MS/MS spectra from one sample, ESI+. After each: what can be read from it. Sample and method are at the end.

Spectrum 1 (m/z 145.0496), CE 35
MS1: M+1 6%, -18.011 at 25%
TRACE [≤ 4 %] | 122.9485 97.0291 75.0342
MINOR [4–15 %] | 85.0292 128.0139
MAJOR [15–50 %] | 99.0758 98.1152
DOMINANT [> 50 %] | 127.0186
Tentative composition C6H9O4+. A better scan would help confirm this. Much of the strong signal is not assigned to this ion. It comes off at 486 s.

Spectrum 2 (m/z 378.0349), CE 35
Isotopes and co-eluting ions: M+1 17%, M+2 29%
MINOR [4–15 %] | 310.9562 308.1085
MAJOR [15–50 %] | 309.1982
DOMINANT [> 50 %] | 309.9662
Reads as inorganic or metal-containing ion. It comes off at 493 s.

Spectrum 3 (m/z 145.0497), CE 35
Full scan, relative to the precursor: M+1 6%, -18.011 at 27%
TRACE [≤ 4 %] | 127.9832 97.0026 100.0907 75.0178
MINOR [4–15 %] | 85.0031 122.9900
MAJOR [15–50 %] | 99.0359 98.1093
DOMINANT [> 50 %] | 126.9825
Tentative composition C6H9O4+. A better scan would help confirm this. Much of the strong signal is not assigned to this ion. It comes off at 480 s.

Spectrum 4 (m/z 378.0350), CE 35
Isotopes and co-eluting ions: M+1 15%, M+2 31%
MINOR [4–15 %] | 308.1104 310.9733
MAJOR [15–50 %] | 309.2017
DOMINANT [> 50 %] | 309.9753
Reads as inorganic or metal-containing ion. It comes off at 494 s.

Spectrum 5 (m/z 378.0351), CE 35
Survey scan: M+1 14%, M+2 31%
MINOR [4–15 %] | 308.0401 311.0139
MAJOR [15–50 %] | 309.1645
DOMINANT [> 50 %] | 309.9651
Reads as inorganic or metal-containing ion. A better scan would help confirm this. It comes off at 480 s.

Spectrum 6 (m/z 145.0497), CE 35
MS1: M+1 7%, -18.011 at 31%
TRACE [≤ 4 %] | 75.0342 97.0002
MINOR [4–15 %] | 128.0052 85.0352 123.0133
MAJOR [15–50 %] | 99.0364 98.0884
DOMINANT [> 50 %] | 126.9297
Tentative composition C6H9O4+. Much of the strong signal is not assigned to this ion. It comes off at 482 s.

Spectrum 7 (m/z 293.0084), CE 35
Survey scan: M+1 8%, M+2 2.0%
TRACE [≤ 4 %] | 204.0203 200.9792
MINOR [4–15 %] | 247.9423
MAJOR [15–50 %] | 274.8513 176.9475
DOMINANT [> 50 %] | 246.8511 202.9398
Reads as inorganic or metal-containing ion. It comes off at 479 s.

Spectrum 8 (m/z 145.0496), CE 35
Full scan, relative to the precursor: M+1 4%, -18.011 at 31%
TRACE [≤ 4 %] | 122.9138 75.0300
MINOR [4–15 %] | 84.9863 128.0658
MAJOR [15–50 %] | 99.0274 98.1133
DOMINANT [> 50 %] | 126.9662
Tentative composition C6H9O4+. A better scan would help confirm this. Much of the strong signal is not assigned to this ion. It comes off at 484 s.

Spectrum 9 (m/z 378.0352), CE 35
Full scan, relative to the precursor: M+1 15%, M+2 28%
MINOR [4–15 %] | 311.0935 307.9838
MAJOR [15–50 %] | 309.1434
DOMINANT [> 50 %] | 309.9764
Reads as inorganic or metal-containing ion. A better scan would help confirm this. It comes off at 487 s.

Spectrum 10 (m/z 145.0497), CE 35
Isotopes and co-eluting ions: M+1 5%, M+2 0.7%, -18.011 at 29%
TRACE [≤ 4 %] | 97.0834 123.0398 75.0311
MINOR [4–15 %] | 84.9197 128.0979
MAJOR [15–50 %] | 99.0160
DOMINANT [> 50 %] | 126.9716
Tentative composition C6H9O4+. A better scan would help confirm this. Much of the strong signal is not assigned to this ion. It comes off at 488 s.

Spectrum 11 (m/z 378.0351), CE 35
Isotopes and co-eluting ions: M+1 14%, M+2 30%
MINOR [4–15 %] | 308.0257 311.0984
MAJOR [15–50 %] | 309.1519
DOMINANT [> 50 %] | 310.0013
Reads as inorganic or metal-containing ion. A better scan would help confirm this. It comes off at 491 s.

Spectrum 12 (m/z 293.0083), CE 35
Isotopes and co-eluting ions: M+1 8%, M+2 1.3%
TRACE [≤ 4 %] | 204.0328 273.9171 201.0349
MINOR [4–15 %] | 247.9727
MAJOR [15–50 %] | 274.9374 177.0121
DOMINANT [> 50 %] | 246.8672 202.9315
Reads as inorganic or metal-containing ion. It comes off at 485 s.

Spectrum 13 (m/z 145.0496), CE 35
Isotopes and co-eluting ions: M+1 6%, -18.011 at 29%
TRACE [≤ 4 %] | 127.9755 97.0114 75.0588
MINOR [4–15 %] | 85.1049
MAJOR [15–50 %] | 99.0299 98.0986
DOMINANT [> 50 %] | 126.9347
Composition C6H9O4+; not identified further. A better scan would help confirm this. Much of the strong signal is not assigned to this ion. It comes off at 493 s.

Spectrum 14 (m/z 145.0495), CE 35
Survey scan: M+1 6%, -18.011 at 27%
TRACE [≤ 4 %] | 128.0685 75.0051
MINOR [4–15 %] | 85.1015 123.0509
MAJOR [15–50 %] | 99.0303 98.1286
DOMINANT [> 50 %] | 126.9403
Tentative composition C6H9O4+. A better scan would help confirm this. Much of the strong signal is not assigned to this ion. It comes off at 478 s.

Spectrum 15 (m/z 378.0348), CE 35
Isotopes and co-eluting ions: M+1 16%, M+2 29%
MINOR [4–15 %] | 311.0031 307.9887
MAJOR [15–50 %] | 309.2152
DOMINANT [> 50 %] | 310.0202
Reads as inorganic or metal-containing ion. A better scan would help confirm this. It comes off at 478 s.

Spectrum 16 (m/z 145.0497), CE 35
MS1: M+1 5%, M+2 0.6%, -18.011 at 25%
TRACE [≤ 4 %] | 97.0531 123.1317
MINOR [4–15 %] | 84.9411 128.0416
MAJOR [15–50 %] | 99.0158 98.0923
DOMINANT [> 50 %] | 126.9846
Tentative composition C6H9O4+. Much of the strong signal is not assigned to this ion. It comes off at 491 s.

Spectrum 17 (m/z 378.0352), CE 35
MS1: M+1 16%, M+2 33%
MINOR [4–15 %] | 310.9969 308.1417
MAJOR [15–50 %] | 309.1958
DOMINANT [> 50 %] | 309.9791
Reads as inorganic or metal-containing ion. A better scan would help confirm this. It comes off at 489 s.

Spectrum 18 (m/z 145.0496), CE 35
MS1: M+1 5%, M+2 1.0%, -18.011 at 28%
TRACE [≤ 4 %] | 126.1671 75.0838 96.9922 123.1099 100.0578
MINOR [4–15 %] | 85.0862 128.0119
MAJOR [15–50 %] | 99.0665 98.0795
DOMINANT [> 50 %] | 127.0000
Composition C6H9O4+; not identified further. A better scan would help confirm this. Much of the strong signal is not assigned to this ion. It comes off at 495 s.

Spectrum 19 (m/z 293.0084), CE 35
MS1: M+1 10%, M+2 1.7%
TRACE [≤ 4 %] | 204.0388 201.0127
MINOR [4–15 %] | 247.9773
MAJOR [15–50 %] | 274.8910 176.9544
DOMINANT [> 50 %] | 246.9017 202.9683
Reads as inorganic or metal-containing ion. A better scan would help confirm this. It comes off at 483 s.

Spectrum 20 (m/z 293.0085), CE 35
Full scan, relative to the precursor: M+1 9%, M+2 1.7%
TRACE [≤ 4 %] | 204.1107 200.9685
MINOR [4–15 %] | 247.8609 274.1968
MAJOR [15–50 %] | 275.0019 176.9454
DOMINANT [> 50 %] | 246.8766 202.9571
Reads as inorganic or metal-containing ion. It comes off at 487 s.

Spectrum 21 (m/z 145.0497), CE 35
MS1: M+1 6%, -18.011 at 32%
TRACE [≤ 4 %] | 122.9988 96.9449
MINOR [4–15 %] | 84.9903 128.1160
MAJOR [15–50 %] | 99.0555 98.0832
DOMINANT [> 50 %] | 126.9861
Tentative composition C6H9O4+. A better scan would help confirm this. Much of the strong signal is not assigned to this ion. It comes off at 489 s.

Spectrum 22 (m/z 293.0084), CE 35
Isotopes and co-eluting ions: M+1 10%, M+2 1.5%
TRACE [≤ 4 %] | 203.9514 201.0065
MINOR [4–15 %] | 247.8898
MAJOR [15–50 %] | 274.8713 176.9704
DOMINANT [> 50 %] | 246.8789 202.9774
Reads as inorganic or metal-containing ion. It comes off at 481 s.

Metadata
Listed for the study as a whole: Jatropha curcas, blank sample
MS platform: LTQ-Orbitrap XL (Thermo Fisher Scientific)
Sample: isolate: KDRI2022_SE15_JC0004; organism: Jatropha curcas; tissue: fruit; dev stage: stage 4
Data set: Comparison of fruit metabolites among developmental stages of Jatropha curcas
